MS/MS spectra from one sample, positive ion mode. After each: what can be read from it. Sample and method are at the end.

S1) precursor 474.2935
95.0600:7[C5H7N2+] 95.0851:8[C7H11+] 110.0712:53[C5H8N3+] 147.1159:7 156.0767:15[C6H10N3O2+] 160.7961:7 162.1125:12[C7H16NO3+] 429.2698:15 463.0091:7 474.2955:100[C26H40N3O5+ (precursor)]
Best ion formula, uncertain: C26H40N3O5+. This scan alone may not settle the call. RT 4.0 min.

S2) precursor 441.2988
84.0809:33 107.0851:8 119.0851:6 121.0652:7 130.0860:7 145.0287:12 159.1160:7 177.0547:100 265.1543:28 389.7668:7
Fragments with one fitting formula: 130.0860 C6H12NO2+, 121.0652 C8H9O+, 119.0851 C9H11+, 107.0851 C8H11+, 84.0809 C5H10N+. No formula scored well. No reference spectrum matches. RT 4.0 min.

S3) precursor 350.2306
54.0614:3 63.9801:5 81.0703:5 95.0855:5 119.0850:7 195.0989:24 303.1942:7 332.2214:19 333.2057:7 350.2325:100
Losses from the precursor: H2O to 332.2214. Fragments with one fitting formula: 119.0850 C9H11+, 95.0855 C7H11+, 81.0703 C6H9+. No formula scored well. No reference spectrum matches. RT 4.1 min.

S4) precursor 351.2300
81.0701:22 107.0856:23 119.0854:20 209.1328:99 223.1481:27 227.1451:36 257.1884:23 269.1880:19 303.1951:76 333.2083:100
Reads as calcium adduct ion (CaC18H35N2O2+). RT 4.0 min.

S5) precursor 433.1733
55.9053:1 61.0573:1 84.0806:1[C5H10N+] 91.9125:2 124.0393:8[C6H6NO2+] 166.8585:1 315.8911:2 415.2087:2 433.1727:100[C23H26N2NaO5+ (precursor)]
Best ion formula, uncertain: C23H26N2NaO5+. This scan alone may not settle the call. RT 3.7 min.

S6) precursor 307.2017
83.0857:6[C6H11+] 122.0964:37[C8H12N+ (loss of C9H15NO3)] 126.0912:7[C7H12NO+ (loss of C10H15NO2)] 164.1071:11[C10H14NO+ (loss of C7H13NO2)] 182.1175:100[C10H16NO2+ (loss of C7H11NO)] 247.1806:17[C15H23N2O+ (loss of C2H4O2)] 307.1974:10
Best ion formula, uncertain: C17H27N2O3+. RT 4.1 min.

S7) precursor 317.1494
81.0700:15[C6H9+] 107.0856:12[C8H11+] 119.0858:15[C9H11+ (loss of C8H10N2O4)] 183.1156:11 229.1337:13[C14H17N2O+ (loss of C3H4O3)] 253.1953:12 257.1284:100[C15H17N2O2+ (loss of C2H4O2)] 271.2047:21 285.1233:70[C16H17N2O3+ (loss of CH4O)] 299.1648:12
C17H21N2O4+; most likely C17H20N2O4 as [M+H]+. No structure assigned. RT 4.2 min.

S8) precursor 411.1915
145.0284:24[C9H5O2+] 147.0440:38[C9H7O2+ coumaroyl acylium] 177.0546:100[C10H9O3+ feruloyl acylium] 178.0585:5 218.1176:6[C13H16NO2+ (loss of C10H11NO3)] 235.1442:17[C13H19N2O2+ (loss of C10H8O3)] 248.1276:4[C14H18NO3+ (loss of C9H9NO2)] 265.1547:14[C14H21N2O3+ (loss of C9H6O2)] 393.2258:5
Likely COc1cc(C=CC(=O)NCCCCNC(=O)C=Cc2ccc(O)cc2)ccc1O (C23H26N2O5, [M+H]+). RT 3.7 min.
Chance of each structure for C23H26N2O5 [M+H]+: 71% COc1cc(C=CC(=O)NCCCCNC(=O)C=Cc2ccc(O)cc2)ccc1O; 4% Coumaroyl feruloylputrescine, COc1cc(C=CC(=O)N(CCCCN)C(=O)C=Cc2ccc(O)cc2)ccc1O; 25% something else

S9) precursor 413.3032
95.0491:76[C6H7O+] 95.0855:41[C7H11+] 105.0698:53[C8H9+] 107.0862:59[C8H11+] 161.1325:50[C12H17+] 213.2327:50 388.2617:43 395.2408:56 395.2927:100
Best ion formula, uncertain: C27H41O3+. This scan alone may not settle the call. RT 4.0 min.

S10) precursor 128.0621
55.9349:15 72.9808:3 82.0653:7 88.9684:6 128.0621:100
Likely inorganic or metal-containing ion. This scan alone may not settle the call. RT 4.0 min.

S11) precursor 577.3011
140.0704:100[C7H10NO2+] 148.0756:71[C9H10NO+] 164.0706:63[C9H10NO2+] 166.0860:38[C9H12NO2+] 287.1389:72[C16H19N2O3+] 311.1392:82[C18H19N2O3+] 312.1453:31 313.1536:49[C18H21N2O3+] 436.2250:12[C27H32O5+•] 452.2175:63[C25H30N3O5+ (loss of C7H11NO)]
Best ion formula, uncertain: C32H41N4O6+. RT 3.7 min.

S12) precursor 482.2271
124.0759:7[C7H10NO+] 271.1437:15[C16H19N2O2+] 299.1394:18[C17H19N2O3+ (loss of C9H13NO3)] 313.1535:5[C18H21N2O3+ (loss of C8H11NO3)] 330.1565:29[C18H22N2O4+•] 331.1636:24 358.1525:58[C19H22N2O5+•] 359.1606:100[C19H23N2O5+ (loss of C7H9NO)] 359.2027:5 482.2296:17[C26H32N3O6+ (precursor)]
C26H32N3O6+; most likely C26H31N3O6 as [M+H]+. No structure assigned. Likely class: Tetrapyrroles and derivatives. RT 4.1 min.

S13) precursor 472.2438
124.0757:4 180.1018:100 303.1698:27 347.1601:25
Formula candidates: C25H34N3O6+ (score 0.43, explains 72%). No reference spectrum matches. RT 3.8 min.

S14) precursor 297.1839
111.0443:9[C6H7O2+ (loss of C14H18)] 147.1168:11[C11H15+ (loss of C9H10O2)] 171.1172:9[C13H15+ (loss of C7H10O2)] 173.1327:29[C13H17+ (loss of C7H8O2)] 195.1176:12[C15H15+ (loss of C5H10O2)] 197.1335:9[C15H17+ (loss of C5H8O2)] 209.1326:100[C16H17+ (loss of C4H8O2)] 237.1260:11 251.1798:57[C19H23+ (loss of CH2O2)] 297.1843:94[C20H25O2+ (precursor)]
Tentatively CC(C)c1ccc2c(c1)CCC1C3=C(CCC21C)C(=O)OC3 (C20H24O2, [M+H]+). RT 4.1 min.
Chance of each structure for C20H24O2 [M+H]+: 53% CC(C)c1ccc2c(c1)CCC1C3=C(CCC21C)C(=O)OC3; 47% something else

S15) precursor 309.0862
206.0838:6 263.0814:100[C16H11N2O2+ (loss of CH2O2)] 264.0843:6 281.0917:42[C16H13N2O3+ (loss of CO)] 309.0866:93[C17H13N2O4+ (precursor)]
Likely Flazin, O=C(O)c1cc2c([nH]c3ccccc32)c(-c2ccc(CO)o2)n1 (C17H12N2O4, [M+H]+). RT 3.8 min.
Chance of each structure for C17H12N2O4 [M+H]+: 76% Flazin, O=C(O)c1cc2c([nH]c3ccccc32)c(-c2ccc(CO)o2)n1; 24% something else

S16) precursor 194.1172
58.0656:17[C3H8N+ (loss of C8H8O2)] 91.9116:2 133.1013:2[C10H13+ (loss of CH3NO2)] 135.0440:61[C8H7O2+ (loss of C3H9N)] 194.1175:100[C11H16NO2+ (precursor)]
Tentatively (4-carboxyphenyl)methyl-trimethylazanium, C[N+](C)(C)Cc1ccc(C(=O)O)cc1 (C11H16NO2, [M]+). RT 3.8 min.
Chance of each structure for C11H16NO2 [M]+: 57% (4-carboxyphenyl)methyl-trimethylazanium, C[N+](C)(C)Cc1ccc(C(=O)O)cc1; 6% (3-carboxyphenyl)methyl-trimethylazanium, C[N+](C)(C)Cc1cccc(C(=O)O)c1; 37% something else

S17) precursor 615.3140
148.0730:33[C7H11NNaO+] 190.0833:31 202.0840:100[C10H13NNaO2+] 313.1509:25[C13H21N4O5+] 325.1520:30 365.1475:24[C19H22N2NaO4+] 366.1530:54[C16H22N4O6+•] 367.1560:11 490.2358:14 615.3149:27[C33H44N4NaO6+ (precursor)]
Tentatively Urobilinogen, CCC1=C(C)C(Cc2[nH]c(Cc3[nH]c(CC4NC(=O)C(C)=C4CC)c(C)c3CCC(=O)O)c(CCC(=O)O)c2C)NC1=O (C33H44N4O6, [M+Na]+). Likely class: Tetrapyrroles and derivatives. RT 3.8 min.
Chance of each structure for C33H44N4O6 [M+Na]+: 68% Urobilinogen, CCC1=C(C)C(Cc2[nH]c(Cc3[nH]c(CC4NC(=O)C(C)=C4CC)c(C)c3CCC(=O)O)c(CCC(=O)O)c2C)NC1=O; 8% CCC1=C(C)C(Cc2[nH]c(Cc3[nH]c(CC4NC(=O)C(CC)=C4C)c(C)c3CCC(=O)O)c(CCC(=O)O)c2C)NC1=O; 24% something else

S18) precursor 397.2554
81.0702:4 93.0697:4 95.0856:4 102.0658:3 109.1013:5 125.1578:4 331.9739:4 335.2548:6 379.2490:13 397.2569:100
Best ion formula, uncertain: C20H38NaO6+. This scan alone may not settle the call. RT 4.1 min.

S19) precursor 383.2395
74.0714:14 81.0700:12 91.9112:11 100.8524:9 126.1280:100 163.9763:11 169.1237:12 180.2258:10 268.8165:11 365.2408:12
Fragments with one fitting formula: 126.1280 C8H16N+, 81.0700 C6H9+, 74.0714 C2H8N3+. No formula scored well. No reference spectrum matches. RT 4.0 min.

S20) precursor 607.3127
124.0752:6[C7H10NO+] 172.8782:4 180.1018:100[C10H14NO2+] 216.7844:5 301.1544:28[C17H21N2O3+] 303.1700:42[C17H23N2O3+]
Best ion formula, uncertain: C33H43N4O7+. RT 4.1 min.

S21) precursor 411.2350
65.0810:4 81.0700:6[C6H9+] 83.9374:5 130.1234:6 173.1317:7[C13H17+] 177.0545:9[C10H9O3+] 349.2375:7 393.2253:11[C20H34NaO6+ (loss of H2O)] 411.2356:100[C20H36NaO7+ (precursor)]
Best ion formula, uncertain: C20H36NaO7+. RT 3.9 min.

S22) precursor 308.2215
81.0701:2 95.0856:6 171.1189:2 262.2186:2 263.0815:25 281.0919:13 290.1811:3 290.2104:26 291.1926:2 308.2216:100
Best ion formula, uncertain: C18H30NO3+. This scan alone may not settle the call. RT 4.0 min.

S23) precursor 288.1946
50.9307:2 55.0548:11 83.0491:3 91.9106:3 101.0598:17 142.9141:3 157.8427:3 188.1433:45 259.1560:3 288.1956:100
Formula candidates: C18H26NO2+ (score 0.51, explains 73%). Top candidate: [M+H]+ of C18H25NO2. Assuming C18H26NO2+: fragment formulas: 188.1433 C13H18N+, 101.0598 C5H9O2+, 83.0491 C5H7O+, 55.0548 C4H7+. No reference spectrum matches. RT 3.9 min.

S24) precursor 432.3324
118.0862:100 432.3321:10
Fragments with one fitting formula: 118.0862 C5H12NO2+. Formula candidates: C23H46NO6+ (score 0.49, explains 77%). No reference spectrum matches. RT 4.0 min.

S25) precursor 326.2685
81.0701:16[C6H9+] 82.0653:62[C5H8N+] 83.0857:13[C6H11+] 94.0651:16[C6H8N+] 97.1013:19[C7H13+] 112.0756:14[C6H10NO+] 234.1974:14[C16H26O+•] 290.2476:16[C19H32NO+ (loss of 2 H2O)] 308.2578:100[C19H34NO2+ (loss of H2O)] 326.2715:23[C19H36NO3+ (precursor)]
A weak lead: SPB 19:3;O3, C19H35NO3, [M+H]+. RT 3.9 min.

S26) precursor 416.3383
60.0812:4[C3H10N+] 71.0857:4[C5H11+] 86.0602:8[C4H8NO+] 95.0855:4[C7H11+] 99.0807:3[C6H11O+] 102.0914:32[C5H12NO+] 104.0708:4[C4H10NO2+] 104.1066:3[C5H14NO+] 167.0698:3[C9H11O3+] 416.3369:100[C23H46NO5+ (precursor)]
Best ion formula, uncertain: C23H46NO5+. This scan alone may not settle the call. RT 4.0 min.

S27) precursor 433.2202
62.9261:5 81.0697:6[C6H9+] 95.0860:6[C7H11+] 433.2221:100[C22H34NaO7+ (precursor)]
Best ion formula, uncertain: C22H34NaO7+. This scan alone may not settle the call. RT 3.9 min.

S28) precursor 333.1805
120.0807:7[C8H10N+] 162.0911:13[C10H12NO+ (loss of C8H13NO3)] 245.1288:9[C14H17N2O2+ (loss of C4H8O2)] 257.1646:100[C16H21N2O+ (loss of C2H4O3)] 301.1544:26[C17H21N2O3+ (loss of CH4O)] 302.1613:13[C17H22N2O3+•] 333.1779:41[C18H25N2O4+ (precursor)]
C18H25N2O4+; most likely C18H24N2O4 as [M+H]+. No structure assigned. RT 3.9 min.

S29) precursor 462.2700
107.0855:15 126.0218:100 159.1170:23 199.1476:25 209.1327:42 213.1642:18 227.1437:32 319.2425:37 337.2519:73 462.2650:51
Fragments with one fitting formula: 159.1170 C12H15+, 107.0855 C8H11+. No formula scored well. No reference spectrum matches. RT 4.1 min.

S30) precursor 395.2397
81.0702:5[C6H9+] 95.0854:4[C7H11+] 147.1173:4[C11H15+] 157.1010:4[C12H13+] 171.1175:4[C13H15+] 209.1330:4[C16H17+ (loss of C4H19NaO6)] 211.1483:10[C16H19+ (loss of C4H17NaO6)] 377.2354:5 377.2850:7 395.2421:100[C20H36NaO6+ (precursor)]
C20H36NaO6+; most likely C20H36O6 as [M+Na]+. No structure assigned. This scan alone may not settle the call. RT 4.2 min.

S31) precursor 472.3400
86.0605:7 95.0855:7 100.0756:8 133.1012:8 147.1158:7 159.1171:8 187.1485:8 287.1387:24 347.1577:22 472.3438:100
Fragments with one fitting formula: 159.1171 C12H15+, 133.1012 C10H13+, 100.0756 C5H10NO+, 95.0855 C7H11+, 86.0605 C4H8NO+. No formula scored well. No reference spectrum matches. RT 4.1 min.

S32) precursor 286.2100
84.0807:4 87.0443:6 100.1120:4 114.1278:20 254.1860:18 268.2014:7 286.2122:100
Fragments with one fitting formula: 114.1278 C7H16N+, 100.1120 C6H14N+, 84.0807 C5H10N+. No formula scored well. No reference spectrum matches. RT 3.7 min.

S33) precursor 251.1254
81.0021:4 81.0700:4[C6H9+ (loss of C6H11NaO4)] 95.0859:7[C7H11+ (loss of C5H9NaO4)] 209.1333:6 251.1252:100[C12H20NaO4+ (precursor)]
Best ion formula, uncertain: C12H20NaO4+. RT 4.0 min.
Chance of each structure for C12H20O4 [M+Na]+: 7% CCOC(=O)C1(C)CCC(C(=O)O)C1(C)C; 3% ethyl 1-(1-acetyloxyethyl)cyclopentane-1-carboxylate, CCOC(=O)C1(C(C)OC(C)=O)CCCC1; 90% something else

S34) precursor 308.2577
82.0653:30[C5H8N+] 83.0856:8[C6H11+] 93.0699:8[C7H9+] 94.0652:12[C6H8N+] 97.1011:10[C7H13+] 112.0757:10[C6H10NO+ (loss of C13H24O)] 263.0814:25 281.0917:10 290.2476:11[C19H32NO+ (loss of H2O)] 308.2581:100[C19H34NO2+ (precursor)]
Ion formula C19H34NO2+; adduct and structure open. This scan alone may not settle the call. RT 3.9 min.
Chance of each structure for C19H33NO2 [M+H]+: 13% CCC=C(C)C(O)CC(C)C=C1CN2CCCC2C(C)(O)C1; 7% 3-methyl-4-tridecyl-1H-pyrrole-2-carboxylic acid, CCCCCCCCCCCCCc1c[nH]c(C(=O)O)c1C; 6% COC(C(C)C(C)C(O)C1=CCC(C)C=C1)C1CCCN1C; 74% something else

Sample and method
Species: Mus musculus
Mass spectrometer: Q Exactive
Preparation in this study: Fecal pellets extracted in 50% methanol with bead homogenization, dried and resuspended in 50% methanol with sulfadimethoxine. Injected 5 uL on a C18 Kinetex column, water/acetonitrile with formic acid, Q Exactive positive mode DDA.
Run details: time: day 48; method: C18 reverse phase, positive mode, Q Exactive; treatment: vehicle (borate-buffered saline); social defeat: SD; strain: C57BL/6N; latitude and longitude as deposited: 40.10 N, 107.25 W; setting: normal light:dark cycle; material: feces
Project: ONR Primary - Stool
Keywords: GNPS, stool, sleep, metabolomics
